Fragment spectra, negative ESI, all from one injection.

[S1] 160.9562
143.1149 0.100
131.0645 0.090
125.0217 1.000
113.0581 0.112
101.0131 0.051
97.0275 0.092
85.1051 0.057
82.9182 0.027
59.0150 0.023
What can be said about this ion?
Ion formula probably C6H3Cl2O-. Possibly formed in the source. Some main peaks are unassigned, so the spectrum may be mixed. Retention 2736 s. Collision energy 35.

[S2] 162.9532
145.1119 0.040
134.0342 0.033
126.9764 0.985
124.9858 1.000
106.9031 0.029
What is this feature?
Likely inorganic or metal-containing ion. Retention 2742 s. Collision energy 35.

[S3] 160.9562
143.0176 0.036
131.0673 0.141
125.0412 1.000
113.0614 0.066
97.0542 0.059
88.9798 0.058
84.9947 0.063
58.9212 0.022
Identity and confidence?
Ion formula probably C6H3Cl2O-. Possibly formed in the source. Some main peaks are unassigned, so the spectrum may be mixed. Retention 2729 s. Collision energy 35.

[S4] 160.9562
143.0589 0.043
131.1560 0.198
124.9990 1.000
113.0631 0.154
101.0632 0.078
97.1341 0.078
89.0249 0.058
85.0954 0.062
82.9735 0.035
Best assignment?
Ion formula probably C6H3Cl2O-. Possibly formed in the source. Some main peaks are unassigned, so the spectrum may be mixed. Retention 2738 s. Collision energy 35.

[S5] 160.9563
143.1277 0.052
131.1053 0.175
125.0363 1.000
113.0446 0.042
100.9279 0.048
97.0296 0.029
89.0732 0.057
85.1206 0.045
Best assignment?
Ion formula probably C6H3Cl2O-. A better scan would help confirm this. Some main peaks are unassigned, so the spectrum may be mixed. Retention 2743 s. Collision energy 35.

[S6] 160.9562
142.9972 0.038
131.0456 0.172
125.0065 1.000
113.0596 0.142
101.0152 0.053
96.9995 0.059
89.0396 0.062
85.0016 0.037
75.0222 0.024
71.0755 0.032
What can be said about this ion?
Ion formula probably C6H3Cl2O-. Possibly formed in the source. Some main peaks are unassigned, so the spectrum may be mixed. Retention 2735 s. Collision energy 35.

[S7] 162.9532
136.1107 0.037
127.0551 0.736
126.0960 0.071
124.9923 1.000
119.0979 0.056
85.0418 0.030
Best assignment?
Ion formula probably C6H3Cl2O-. What was isolated is the M+2 isotope of that ion. Retention 2746 s. Collision energy 35.

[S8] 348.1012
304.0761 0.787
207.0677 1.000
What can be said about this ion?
[M-H]- of C16H19N3O4S; a weak lead is Ampicillin, CC1(C)SC2C(NC(=O)C(N)c3ccccc3)C(=O)N2C1C(=O)O or something close to it. A better scan would help confirm this. Retention 2738 s. Collision energy 35.
Assigned peaks: m/z 304.0761 C14H14N3O3S- (loss of C2H4O)
Structure candidates for C16H19N3O4S [M-H]-, most likely first: Ampicillin, CC1(C)SC2C(NC(=O)C(N)c3ccccc3)C(=O)N2C1C(=O)O 0.68; Penicillin T, CC1(C)SC2C(NC(=O)Cc3ccc(N)cc3)C(=O)N2C1C(=O)O 0.03; not listed 0.29

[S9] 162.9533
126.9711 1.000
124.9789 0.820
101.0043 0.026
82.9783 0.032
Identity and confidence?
Likely inorganic or metal-containing ion. Retention 2739 s. Collision energy 35.

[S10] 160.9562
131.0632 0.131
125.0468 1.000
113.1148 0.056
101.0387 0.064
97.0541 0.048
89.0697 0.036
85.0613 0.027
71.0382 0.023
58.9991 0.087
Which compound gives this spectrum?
Ion formula probably C6H3Cl2O-. Possibly formed in the source. Some main peaks are unassigned, so the spectrum may be mixed. Retention 2733 s. Collision energy 35.

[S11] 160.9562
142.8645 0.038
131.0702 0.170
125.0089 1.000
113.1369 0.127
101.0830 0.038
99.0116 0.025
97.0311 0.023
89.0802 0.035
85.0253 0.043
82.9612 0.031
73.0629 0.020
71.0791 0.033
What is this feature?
Ion formula probably C6H3Cl2O-. A better scan would help confirm this. Some main peaks are unassigned, so the spectrum may be mixed. Retention 2742 s. Collision energy 35.

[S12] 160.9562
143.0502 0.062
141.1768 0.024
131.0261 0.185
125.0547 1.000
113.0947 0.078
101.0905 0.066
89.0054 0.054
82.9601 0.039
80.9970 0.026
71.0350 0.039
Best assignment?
Composition C6H3Cl2O-; not identified further. Possibly formed in the source. Some main peaks are unassigned, so the spectrum may be mixed. Retention 2731 s. Collision energy 35.

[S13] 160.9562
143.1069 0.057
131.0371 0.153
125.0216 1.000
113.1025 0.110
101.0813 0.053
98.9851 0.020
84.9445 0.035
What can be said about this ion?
Ion formula probably C6H3Cl2O-. Possibly formed in the source. Some main peaks are unassigned, so the spectrum may be mixed. Retention 2740 s. Collision energy 35.

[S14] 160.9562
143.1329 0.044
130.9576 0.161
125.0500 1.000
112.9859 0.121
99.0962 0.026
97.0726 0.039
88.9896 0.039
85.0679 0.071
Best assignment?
Ion formula probably C6H3Cl2O-. A better scan would help confirm this. Some main peaks are unassigned, so the spectrum may be mixed. Retention 2745 s. Collision energy 35.

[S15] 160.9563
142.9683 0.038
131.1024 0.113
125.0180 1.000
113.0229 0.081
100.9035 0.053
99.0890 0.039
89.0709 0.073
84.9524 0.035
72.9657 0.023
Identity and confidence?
Ion formula probably C6H3Cl2O-. Possibly formed in the source. Some main peaks are unassigned, so the spectrum may be mixed. Retention 2727 s. Collision energy 35.

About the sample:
Listed for the study as a whole: Jatropha curcas, blank sample
Instrument: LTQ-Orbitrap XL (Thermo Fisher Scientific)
Sample: organism: Jatropha curcas; isolate: KDRI2022_SE15_JC0003; dev stage: stage 3; tissue: fruit
Data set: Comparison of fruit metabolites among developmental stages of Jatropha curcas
